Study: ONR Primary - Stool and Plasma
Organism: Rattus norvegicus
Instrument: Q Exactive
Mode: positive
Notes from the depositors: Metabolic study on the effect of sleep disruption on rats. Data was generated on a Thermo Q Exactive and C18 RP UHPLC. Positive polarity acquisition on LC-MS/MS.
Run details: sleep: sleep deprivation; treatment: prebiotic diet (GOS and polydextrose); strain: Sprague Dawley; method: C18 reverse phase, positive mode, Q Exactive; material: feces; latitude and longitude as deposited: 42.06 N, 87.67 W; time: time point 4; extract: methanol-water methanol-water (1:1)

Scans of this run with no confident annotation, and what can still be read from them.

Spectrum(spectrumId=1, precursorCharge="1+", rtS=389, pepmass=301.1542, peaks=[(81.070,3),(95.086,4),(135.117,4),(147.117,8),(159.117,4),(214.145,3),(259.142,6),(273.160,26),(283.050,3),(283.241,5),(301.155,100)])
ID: Best ion formula, uncertain: C17H21N2O3+. A better scan would help confirm this.
Annotated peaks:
81.070: C6H9+
95.086: C7H11+
135.117: C10H15+
147.117: C11H15+
159.117: C12H15+
273.160: C16H21N2O2+ loss of CO
301.155: precursor

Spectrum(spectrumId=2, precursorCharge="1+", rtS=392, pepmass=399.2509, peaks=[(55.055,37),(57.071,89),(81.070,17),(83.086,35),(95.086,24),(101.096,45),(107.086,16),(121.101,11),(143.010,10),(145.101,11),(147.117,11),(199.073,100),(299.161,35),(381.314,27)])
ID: Tentatively Tri(butoxyethyl)phosphate, CCCCOCCOP(=O)(OCCOCCCC)OCCOCCCC (C18H39O7P, [M+H]+).
Possible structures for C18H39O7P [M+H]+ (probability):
Tri(butoxyethyl)phosphate, CCCCOCCOP(=O)(OCCOCCCC)OCCOCCCC 0.66
tris[2-(2-methylpropoxy)ethyl] phosphate, CC(C)COCCOP(=O)(OCCOCC(C)C)OCCOCC(C)C 0.03
tris(2-butan-2-yloxyethyl) phosphate, CCC(C)OCCOP(=O)(OCCOC(C)CC)OCCOC(C)CC 0.03
something else 0.28
Annotated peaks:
55.055: C4H7+
57.071: C4H9+
81.070: C6H9+
83.086: C6H11+
95.086: C7H11+
101.096: C6H13O+
107.086: C8H11+
121.101: C9H13+
143.010: C2H8O5P+
145.101: C11H13+
147.117: C11H15+
199.073: C6H16O5P+

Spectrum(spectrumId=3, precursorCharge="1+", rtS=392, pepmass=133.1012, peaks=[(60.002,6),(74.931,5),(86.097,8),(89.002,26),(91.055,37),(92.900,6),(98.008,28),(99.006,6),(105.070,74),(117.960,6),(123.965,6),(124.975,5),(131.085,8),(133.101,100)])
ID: Mass differences fit C2H4 to 105.070, C3H6 to 91.055. Small ions: 105.070 C8H9+, 91.055 C7H7+. Possible markers: 91.055 (benzyl or tropylium). Formula: undetermined. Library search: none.

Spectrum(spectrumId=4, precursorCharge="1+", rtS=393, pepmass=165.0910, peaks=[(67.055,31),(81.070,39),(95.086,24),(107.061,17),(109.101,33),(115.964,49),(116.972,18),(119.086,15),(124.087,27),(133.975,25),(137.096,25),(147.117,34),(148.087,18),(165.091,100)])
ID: Ion C10H13O2+, likely [M+H]+ of C10H12O2; structure open.

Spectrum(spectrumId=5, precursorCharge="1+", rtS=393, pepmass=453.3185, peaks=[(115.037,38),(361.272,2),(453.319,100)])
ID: Ion C24H46NaO6+, likely [M+Na]+ of C24H46O6; structure open.
Annotated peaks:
115.037: C3H8NaO3+
361.272: C21H38NaO3+ loss of C3H8O3
453.319: precursor

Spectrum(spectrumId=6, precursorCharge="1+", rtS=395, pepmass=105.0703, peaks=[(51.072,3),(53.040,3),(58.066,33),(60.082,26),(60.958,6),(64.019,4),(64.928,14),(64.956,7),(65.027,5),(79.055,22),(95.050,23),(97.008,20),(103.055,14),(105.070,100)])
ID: The ion is C8H9+. A better scan would help confirm this.

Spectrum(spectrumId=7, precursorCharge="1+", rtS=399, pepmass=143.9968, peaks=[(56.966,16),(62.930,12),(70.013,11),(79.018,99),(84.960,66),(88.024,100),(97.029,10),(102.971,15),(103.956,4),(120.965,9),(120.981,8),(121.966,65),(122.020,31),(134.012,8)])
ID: Small ions: 97.029 C5H5O2+, 79.018 C5H3O+. Formula: undetermined. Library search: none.

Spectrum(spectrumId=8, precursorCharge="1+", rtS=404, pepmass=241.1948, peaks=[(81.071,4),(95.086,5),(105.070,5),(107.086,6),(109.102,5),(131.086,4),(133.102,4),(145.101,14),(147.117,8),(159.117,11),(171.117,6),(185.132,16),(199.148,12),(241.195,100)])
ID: Ion C18H25+, likely [M+H-2H2O]+ of C18H28O2; structure open.
Possible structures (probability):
19 norandrosterone, CC12CCC3C4CCC(O)CC4CCC3C1CCC2=O as [M+H-2H2O]+ 0.13
CC1=C2CCC3C4=C(CCC3C2CC1)CC(O)CC4 as [M+H-H2O]+ 0.08
CC12CCC3C4=C(CCCC4)CCC3C1CCC2=O as [M+H-H2O]+ 0.03
something else 0.76
Annotated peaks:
81.071: C6H9+
95.086: C7H11+
105.070: C8H9+
107.086: C8H11+
109.102: C8H13+
131.086: C10H11+
133.102: C10H13+
145.101: C11H13+ loss of C7H12
147.117: C11H15+ loss of C7H10
159.117: C12H15+ loss of C6H10
171.117: C13H15+ loss of C5H10
185.132: C14H17+ loss of C4H8
199.148: C15H19+ loss of C3H6
241.195: precursor

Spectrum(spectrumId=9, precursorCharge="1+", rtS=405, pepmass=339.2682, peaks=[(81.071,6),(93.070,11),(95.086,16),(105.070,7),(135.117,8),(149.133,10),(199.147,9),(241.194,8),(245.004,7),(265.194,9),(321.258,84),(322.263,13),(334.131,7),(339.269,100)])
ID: Best ion formula, uncertain: C24H35O+.
Possible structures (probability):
CC12CCC(O)CC1=CC(O)C1C2CCC2(C)C(C3=CCCC3)CCC12 as [M+H-H2O]+ 0.05
C#CCC(C)C1CC=C2C3=C(CCC21C)C1(C)CCC(O)CC1CC3 as [M+H]+ 0.05
C=CC(=CC)C1=CCC2C3CC=C4CC(O)CCC4(C)C3CCC12C as [M+H]+ 0.03
something else 0.87
Annotated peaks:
81.071: C6H9+
93.070: C7H9+
95.086: C7H11+
105.070: C8H9+
135.117: C10H15+
149.133: C11H17+
321.258: C24H33+ loss of H2O
339.269: precursor

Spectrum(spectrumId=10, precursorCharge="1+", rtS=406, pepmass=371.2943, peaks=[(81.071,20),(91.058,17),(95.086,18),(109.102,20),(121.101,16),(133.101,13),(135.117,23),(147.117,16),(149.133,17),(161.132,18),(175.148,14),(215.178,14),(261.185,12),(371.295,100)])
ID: [M+H-2H2O]+ of C25H42O4; probably Methyl Deoxycholate, COC(=O)CCC(C)C1CCC2C3CCC4CC(O)CCC4(C)C3CC(O)C12C or a near isomer. Likely class: Steroids and steroid derivatives.
Possible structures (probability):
Methyl Deoxycholate, COC(=O)CCC(C)C1CCC2C3CCC4CC(O)CCC4(C)C3CC(O)C12C as [M+H-2H2O]+ 0.24
COC(=O)CCC(C)C1CCC2C3C(O)CC4CC(O)CCC4(C)C3CCC12C as [M+H-2H2O]+ 0.06
COC(=O)CCC(C)C1CCC2C3CCC4C=CCCC4(C)C3CC(O)C12C as [M+H-H2O]+ 0.05
COC(=O)CCC(C)C1CCC2C3CCC4CC(O)CCC4(C)C3C(O)CC12C as [M+H-2H2O]+ 0.05
CC(CCC(=O)O)C1(C)CCC2C3C(O)CC4CC(O)CCC4(C)C3CCC21C as [M+H-2H2O]+ 0.03
something else 0.57
Annotated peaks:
81.071: C6H9+
95.086: C7H11+
109.102: C8H13+
121.101: C9H13+
133.101: C10H13+
135.117: C10H15+
147.117: C11H15+
149.133: C11H17+
161.132: C12H17+
175.148: C13H19+
261.185: C17H25O2+
371.295: precursor

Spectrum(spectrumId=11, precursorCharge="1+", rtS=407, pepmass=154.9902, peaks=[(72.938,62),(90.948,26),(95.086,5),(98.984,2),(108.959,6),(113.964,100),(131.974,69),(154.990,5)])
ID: Likely inorganic or metal-containing ion.

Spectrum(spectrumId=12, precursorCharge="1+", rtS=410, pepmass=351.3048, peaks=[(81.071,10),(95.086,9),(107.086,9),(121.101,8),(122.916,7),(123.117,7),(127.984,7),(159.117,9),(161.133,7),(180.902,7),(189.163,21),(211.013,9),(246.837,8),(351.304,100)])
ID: Best ion formula, uncertain: C26H39+. A better scan would help confirm this.
Annotated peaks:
81.071: C6H9+
95.086: C7H11+
107.086: C8H11+
121.101: C9H13+
123.117: C9H15+
159.117: C12H15+
161.133: C12H17+
189.163: C14H21+
351.304: precursor

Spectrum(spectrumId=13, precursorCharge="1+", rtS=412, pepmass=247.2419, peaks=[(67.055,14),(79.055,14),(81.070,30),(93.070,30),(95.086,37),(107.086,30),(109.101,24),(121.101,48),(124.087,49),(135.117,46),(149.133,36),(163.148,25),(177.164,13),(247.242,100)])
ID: The ion is C18H31+.
Annotated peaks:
67.055: C5H7+
79.055: C6H7+
81.070: C6H9+
93.070: C7H9+
95.086: C7H11+
107.086: C8H11+
109.101: C8H13+
121.101: C9H13+
135.117: C10H15+
149.133: C11H17+ loss of C7H14
163.148: C12H19+ loss of C6H12
177.164: C13H21+ loss of C5H10
247.242: precursor

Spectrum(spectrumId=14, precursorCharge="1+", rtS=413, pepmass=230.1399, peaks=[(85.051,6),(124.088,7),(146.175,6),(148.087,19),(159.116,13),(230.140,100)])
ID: Ion C12H16N5+, likely [M+H]+ of C12H15N5; structure open.
Annotated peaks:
124.088: C6H10N3+
148.087: C8H10N3+ loss of C4H6N2
230.140: precursor

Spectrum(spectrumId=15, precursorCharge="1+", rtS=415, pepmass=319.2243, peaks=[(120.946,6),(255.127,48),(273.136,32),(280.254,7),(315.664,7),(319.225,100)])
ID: The ion is C18H32NaO3+. This ion alone may not settle the call.

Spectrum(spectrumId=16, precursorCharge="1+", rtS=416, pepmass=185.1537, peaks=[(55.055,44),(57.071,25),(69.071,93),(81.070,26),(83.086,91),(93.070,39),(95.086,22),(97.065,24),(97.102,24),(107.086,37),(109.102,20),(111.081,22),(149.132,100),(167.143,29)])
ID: [M+H]+ of C11H20O2; probably delta-Undecalactone, CCCCCCC1CCCC(=O)O1 or a near isomer.
Possible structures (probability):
delta-Undecalactone, CCCCCCC1CCCC(=O)O1 as [M+H]+ 0.31
11-hydroxyundecanoic acid, O=C(O)CCCCCCCCCCO as [M+H-H2O]+ 0.06
CCCCCCC1(C)CCC(=O)O1 as [M+H]+ 0.04
something else 0.59
Annotated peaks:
55.055: C4H7+
57.071: C4H9+
69.071: C5H9+
81.070: C6H9+
83.086: C6H11+
93.070: C7H9+ loss of C4H12O2
95.086: C7H11+ loss of C4H10O2
97.065: C6H9O+ loss of C5H12O
97.102: C7H13+ loss of C4H8O2
107.086: C8H11+ loss of C3H10O2
109.102: C8H13+ loss of C3H8O2
111.081: C7H11O+ loss of C4H10O
149.132: C11H17+ loss of 2 H2O
167.143: C11H19O+ loss of H2O

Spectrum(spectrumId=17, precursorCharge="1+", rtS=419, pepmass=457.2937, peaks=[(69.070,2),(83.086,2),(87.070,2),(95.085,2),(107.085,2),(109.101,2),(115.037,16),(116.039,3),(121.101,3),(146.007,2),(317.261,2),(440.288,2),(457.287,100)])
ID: Small ions: 121.101 C9H13+, 109.101 C8H13+, 95.085 C7H11+, 83.086 C6H11+, 69.070 C5H9+. Formula: undetermined. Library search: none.

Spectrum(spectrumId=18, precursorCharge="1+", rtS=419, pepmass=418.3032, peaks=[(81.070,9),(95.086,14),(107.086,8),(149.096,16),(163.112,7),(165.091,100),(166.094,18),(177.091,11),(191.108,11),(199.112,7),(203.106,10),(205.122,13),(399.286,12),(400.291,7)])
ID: Ion C26H41O4+, likely [M+H]+ of C26H40O4; structure open. The selected precursor is its M+1 isotope peak.

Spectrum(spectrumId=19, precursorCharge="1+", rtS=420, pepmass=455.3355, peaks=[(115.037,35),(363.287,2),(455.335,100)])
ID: Ion C24H48NaO6+, likely [M+Na]+ of C24H48O6; structure open. Likely class: Fatty Acyls.
Annotated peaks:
115.037: C3H8NaO3+
363.287: C21H40NaO3+ loss of C3H8O3
455.335: precursor

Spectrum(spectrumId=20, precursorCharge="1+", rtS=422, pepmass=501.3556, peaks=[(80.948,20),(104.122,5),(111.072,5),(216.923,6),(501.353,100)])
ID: Best ion formula, uncertain: C29H50NaO5+. This ion alone may not settle the call.

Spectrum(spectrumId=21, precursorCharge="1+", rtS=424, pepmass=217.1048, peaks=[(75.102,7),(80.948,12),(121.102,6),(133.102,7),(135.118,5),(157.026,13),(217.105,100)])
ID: Likely inorganic or metal-containing ion. A better scan would help confirm this.

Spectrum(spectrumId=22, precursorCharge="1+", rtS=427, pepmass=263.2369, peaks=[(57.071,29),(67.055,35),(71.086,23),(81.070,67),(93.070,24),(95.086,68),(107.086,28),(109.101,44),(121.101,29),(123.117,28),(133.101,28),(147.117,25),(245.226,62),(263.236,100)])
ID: The ion is C18H31O+. Likely class: Fatty Acyls.
Annotated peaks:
57.071: C4H9+
67.055: C5H7+
71.086: C5H11+
81.070: C6H9+
93.070: C7H9+
95.086: C7H11+
107.086: C8H11+
109.101: C8H13+
121.101: C9H13+
123.117: C9H15+
133.101: C10H13+
147.117: C11H15+
245.226: C18H29+ loss of H2O
263.236: precursor

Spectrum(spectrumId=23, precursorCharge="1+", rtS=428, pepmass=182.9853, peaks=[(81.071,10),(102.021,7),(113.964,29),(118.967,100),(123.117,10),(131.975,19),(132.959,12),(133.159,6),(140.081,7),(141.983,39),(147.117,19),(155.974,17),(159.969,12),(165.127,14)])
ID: Likely inorganic or metal-containing ion.

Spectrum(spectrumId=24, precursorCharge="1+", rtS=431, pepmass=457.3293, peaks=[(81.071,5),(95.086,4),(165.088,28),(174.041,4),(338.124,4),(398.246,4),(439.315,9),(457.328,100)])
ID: Small ions: 174.041 C7H4N5O+, 95.086 C7H11+. Formula: undetermined. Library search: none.

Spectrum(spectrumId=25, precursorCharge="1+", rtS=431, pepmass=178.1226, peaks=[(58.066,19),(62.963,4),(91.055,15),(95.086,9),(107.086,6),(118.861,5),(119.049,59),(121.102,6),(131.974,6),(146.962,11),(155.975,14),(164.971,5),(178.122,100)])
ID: Ion C11H16NO+, likely [M]+ of C11H16NO; structure open.
Possible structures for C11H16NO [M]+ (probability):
(2-formylphenyl)methyl-trimethylazanium, C[N+](C)(C)Cc1ccccc1C=O 0.35
trimethyl(phenacyl)azanium, C[N+](C)(C)CC(=O)c1ccccc1 0.14
(3-formylphenyl)methyl-trimethylazanium, C[N+](C)(C)Cc1cccc(C=O)c1 0.12
(4-formylphenyl)methyl-trimethylazanium, C[N+](C)(C)Cc1ccc(C=O)cc1 0.10
something else 0.29
Annotated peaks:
58.066: C3H8N+
91.055: C7H7+ loss of C4H9NO
95.086: C7H11+ loss of C4H5NO
107.086: C8H11+ loss of C3H5NO
119.049: C8H7O+ loss of C3H9N
121.102: C9H13+ loss of C2H3NO
178.122: precursor

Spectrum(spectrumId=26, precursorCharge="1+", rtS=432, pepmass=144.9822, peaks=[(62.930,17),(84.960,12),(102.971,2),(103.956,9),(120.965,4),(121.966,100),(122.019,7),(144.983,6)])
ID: Likely inorganic or metal-containing ion.

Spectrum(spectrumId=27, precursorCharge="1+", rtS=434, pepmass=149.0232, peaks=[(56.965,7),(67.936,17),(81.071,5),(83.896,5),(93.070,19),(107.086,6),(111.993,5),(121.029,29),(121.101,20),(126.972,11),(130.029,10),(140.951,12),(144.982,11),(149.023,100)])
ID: Best ion formula, uncertain: C8H5O3+.

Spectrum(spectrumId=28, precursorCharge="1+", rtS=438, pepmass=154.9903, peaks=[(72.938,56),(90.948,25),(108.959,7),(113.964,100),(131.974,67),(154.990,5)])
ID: Likely inorganic or metal-containing ion.

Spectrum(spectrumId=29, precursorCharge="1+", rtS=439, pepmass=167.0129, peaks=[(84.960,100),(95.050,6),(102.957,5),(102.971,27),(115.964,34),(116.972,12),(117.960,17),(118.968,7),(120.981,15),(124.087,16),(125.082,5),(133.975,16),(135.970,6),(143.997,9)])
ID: Likely inorganic or metal-containing ion.
